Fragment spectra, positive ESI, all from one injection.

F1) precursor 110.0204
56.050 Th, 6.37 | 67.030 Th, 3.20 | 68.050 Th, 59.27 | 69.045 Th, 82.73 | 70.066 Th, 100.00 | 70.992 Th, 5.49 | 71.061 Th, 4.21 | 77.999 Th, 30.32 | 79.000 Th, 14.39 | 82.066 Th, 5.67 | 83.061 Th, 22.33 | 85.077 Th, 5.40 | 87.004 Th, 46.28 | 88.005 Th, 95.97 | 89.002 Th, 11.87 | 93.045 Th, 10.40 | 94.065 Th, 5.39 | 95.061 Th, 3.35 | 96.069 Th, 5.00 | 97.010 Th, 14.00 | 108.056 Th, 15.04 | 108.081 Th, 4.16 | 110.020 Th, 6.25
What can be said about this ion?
Likely magnesium adduct ion: MgC2H4N3O+. This scan alone may not settle the call. Estimated probability 0.89. RT = 3.7 min

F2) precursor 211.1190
55.055 Th, 42.80 C4H7+ | 56.050 Th, 45.00 C3H6N+ | 57.071 Th, 24.18 C4H9+ | 58.066 Th, 23.79 C3H8N+ | 59.061 Th, 36.25 C2H7N2+ | 67.055 Th, 34.45 C5H7+ | 69.071 Th, 26.34 C5H9+ | 70.066 Th, 58.06 C4H8N+ | 81.070 Th, 43.36 C6H9+ | 83.061 Th, 37.82 C4H7N2+ | 83.086 Th, 31.18 C6H11+ | 88.076 Th, 100.00 C4H10NO+ | 95.086 Th, 50.83 C7H11+ | 97.065 Th, 30.10 C6H9O+ | 97.076 Th, 34.40 C5H9N2+ | 98.072 Th, 26.46 C4H8N3+ | 109.077 Th, 23.71 C6H9N2+ | 109.101 Th, 25.98 | 110.071 Th, 41.19 C5H8N3+ | 111.092 Th, 25.61 C6H11N2+ | 112.087 Th, 27.93 C5H10N3+ loss of C4H5NO2 | 113.107 Th, 24.37 C6H13N2+ loss of C3H2N2O2 | 119.957 Th, 25.12 | 124.087 Th, 58.01 C6H10N3+ loss of C3H5NO2 | 138.103 Th, 27.15 C7H12N3+ loss of C2H3NO2 | 165.113 Th, 27.22 C8H13N4+ loss of CH2O2 | 170.096 Th, 57.28 | 209.154 Th, 31.45
What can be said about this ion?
Best ion formula, uncertain: C9H15N4O2+. The call may need more than this one scan. Estimated probability 0.83. RT = 3.7 min

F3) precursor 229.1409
55.055 Th, 3.49 C4H7+ | 57.071 Th, 1.68 C4H9+ | 58.066 Th, 2.21 | 67.055 Th, 4.00 C5H7+ | 69.071 Th, 2.58 C5H9+ | 81.070 Th, 3.93 C6H9+ | 82.065 Th, 2.27 | 83.086 Th, 3.51 C6H11+ | 93.070 Th, 1.68 C7H9+ | 95.086 Th, 9.77 C7H11+ | 97.101 Th, 2.06 C7H13+ | 107.061 Th, 4.99 | 109.101 Th, 3.97 C8H13+ | 110.071 Th, 2.37 | 116.952 Th, 2.27 | 118.967 Th, 2.02 | 119.975 Th, 2.12 | 124.087 Th, 8.95 | 145.954 Th, 1.56 | 148.087 Th, 12.19 | 149.082 Th, 3.60 C6H13O4+ loss of C4H9Na | 163.965 Th, 2.00 | 175.148 Th, 4.13 | 187.098 Th, 1.36 | 188.093 Th, 1.57 | 189.113 Th, 3.05 | 193.159 Th, 2.72 | 229.141 Th, 100.00 C10H22NaO4+ (precursor)
Best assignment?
Ion C10H22NaO4+, likely [M+Na]+ of C10H22O4; structure open. Class: Organooxygen compounds. This ion alone may not settle the call. Estimated probability 0.87. RT = 3.7 min

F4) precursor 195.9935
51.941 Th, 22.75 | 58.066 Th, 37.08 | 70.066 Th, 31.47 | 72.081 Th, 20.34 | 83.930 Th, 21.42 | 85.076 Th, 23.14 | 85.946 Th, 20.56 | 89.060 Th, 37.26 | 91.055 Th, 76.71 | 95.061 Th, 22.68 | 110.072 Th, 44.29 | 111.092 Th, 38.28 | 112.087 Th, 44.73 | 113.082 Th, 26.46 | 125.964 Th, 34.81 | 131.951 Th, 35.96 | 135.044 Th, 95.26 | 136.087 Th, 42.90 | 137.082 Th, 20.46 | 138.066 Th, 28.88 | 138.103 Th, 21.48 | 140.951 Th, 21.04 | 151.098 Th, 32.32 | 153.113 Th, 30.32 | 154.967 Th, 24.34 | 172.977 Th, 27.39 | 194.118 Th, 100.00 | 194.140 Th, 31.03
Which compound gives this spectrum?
Reads as inorganic or metal-containing ion. This scan alone may not settle the call. Estimated probability 0.78. RT = 3.7 min

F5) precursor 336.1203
55.055 Th, 10.31 C4H7+ | 57.071 Th, 11.40 C4H9+ | 67.055 Th, 5.71 C5H7+ | 69.070 Th, 16.33 C5H9+ | 71.086 Th, 5.85 C5H11+ | 79.055 Th, 2.61 C6H7+ | 81.070 Th, 8.59 C6H9+ | 83.086 Th, 12.13 C6H11+ | 85.102 Th, 2.08 C6H13+ | 86.061 Th, 2.52 C4H8NO+ | 93.070 Th, 4.17 C7H9+ | 95.086 Th, 7.09 C7H11+ | 97.065 Th, 3.95 C6H9O+ | 97.102 Th, 10.02 C7H13+ | 100.076 Th, 3.69 C5H10NO+ | 107.086 Th, 4.15 C8H11+ | 109.102 Th, 3.81 C8H13+ | 111.080 Th, 2.30 C7H11O+ | 111.117 Th, 2.99 C8H15+ | 114.092 Th, 3.04 C6H12NO+ | 121.101 Th, 4.28 C9H13+ | 123.117 Th, 1.88 C9H15+ | 135.117 Th, 4.00 C10H15+ | 149.132 Th, 2.47 | 303.304 Th, 5.00 | 308.088 Th, 2.44 | 321.314 Th, 7.60 | 336.120 Th, 100.00 C18H19NNaO4+ (precursor)
Which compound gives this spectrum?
[M+Na]+ of C18H19NO4, probably Coumarin 314, CCOC(=O)c1cc2cc3c4c(c2oc1=O)CCCN4CCC3. This ion alone may not settle the call. Estimated probability 0.72. RT = 3.7 min

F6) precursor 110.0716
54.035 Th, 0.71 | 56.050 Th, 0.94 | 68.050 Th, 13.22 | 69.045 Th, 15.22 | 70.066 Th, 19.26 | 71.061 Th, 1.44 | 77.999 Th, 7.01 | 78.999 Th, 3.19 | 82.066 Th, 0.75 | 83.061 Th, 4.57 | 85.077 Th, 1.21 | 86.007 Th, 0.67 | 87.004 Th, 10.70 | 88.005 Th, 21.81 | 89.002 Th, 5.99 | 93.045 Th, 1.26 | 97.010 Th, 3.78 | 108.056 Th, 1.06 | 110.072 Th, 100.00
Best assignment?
Ion formula C5H8N3+; adduct and structure open. RT = 3.7 min

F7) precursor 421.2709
55.055 Th, 4.78 C4H7+ | 57.034 Th, 4.35 C3H5O+ | 57.071 Th, 55.57 C4H9+ | 67.055 Th, 6.37 C5H7+ | 69.070 Th, 13.62 C5H9+ | 71.086 Th, 51.61 C5H11+ | 80.948 Th, 7.07 | 81.070 Th, 15.58 C6H9+ | 82.946 Th, 3.63 | 83.086 Th, 6.83 C6H11+ | 85.102 Th, 34.45 C6H13+ | 89.060 Th, 17.13 | 95.086 Th, 18.81 C7H11+ | 97.102 Th, 6.76 C7H13+ | 98.984 Th, 63.53 H4O4P+ | 109.101 Th, 16.06 C8H13+ | 123.117 Th, 5.63 C9H15+ | 133.086 Th, 4.33 | 135.117 Th, 4.55 C10H15+ | 149.023 Th, 38.79 C8H5O3+ | 151.096 Th, 5.64 | 155.010 Th, 100.00 C3H8O5P+ | 267.267 Th, 4.31 | 284.813 Th, 6.65 | 356.023 Th, 3.50 | 401.922 Th, 3.11
Identity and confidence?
Best ion formula, uncertain: C21H42O6P+. Estimated probability 0.74. RT = 3.7 min.
Structure candidates for C21H41O6P [M+H]+, most likely first: CPA(18:0/0:0), CCCCCCCCCCCCCCCCCC(=O)OCC1COP(=O)(O)O1, p=41%; other, p=59%

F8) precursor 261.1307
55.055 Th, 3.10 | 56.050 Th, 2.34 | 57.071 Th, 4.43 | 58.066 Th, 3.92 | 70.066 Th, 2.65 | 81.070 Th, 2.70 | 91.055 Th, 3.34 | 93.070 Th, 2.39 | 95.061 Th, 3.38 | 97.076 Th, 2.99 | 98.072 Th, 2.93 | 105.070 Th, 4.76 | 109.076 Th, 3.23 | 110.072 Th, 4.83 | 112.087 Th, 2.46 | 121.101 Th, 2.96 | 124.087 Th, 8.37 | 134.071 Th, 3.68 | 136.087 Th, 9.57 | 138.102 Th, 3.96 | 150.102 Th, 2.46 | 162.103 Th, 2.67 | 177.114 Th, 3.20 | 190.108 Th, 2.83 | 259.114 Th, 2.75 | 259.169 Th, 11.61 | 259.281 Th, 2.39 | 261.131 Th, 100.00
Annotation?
Low-mass fragments fit 162.103 C9H12N3+, 136.087 C7H10N3+, 134.071 C7H8N3+, 124.087 C6H10N3+, 121.101 C9H13+, 112.087 C5H10N3+, 110.072 C5H8N3+, 109.076 C6H9N2+, 105.070 C8H9+, 98.072 C4H8N3+, 97.076 C5H9N2+, 95.061 C5H7N2+, 93.070 C7H9+, 91.055 C7H7+, 81.070 C6H9+, 70.066 C4H8N+, 56.050 C3H6N+. Possible markers: 110.072 (histidine immonium), 91.055 (benzyl or tropylium), 70.066 (proline immonium). Formula: undetermined. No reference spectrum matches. RT = 3.7 min

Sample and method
Sample origin: Mus musculus
Acquired on: Q Exactive
Method: C8 column, positive mode, Q Exactive
Run type: standard
Title: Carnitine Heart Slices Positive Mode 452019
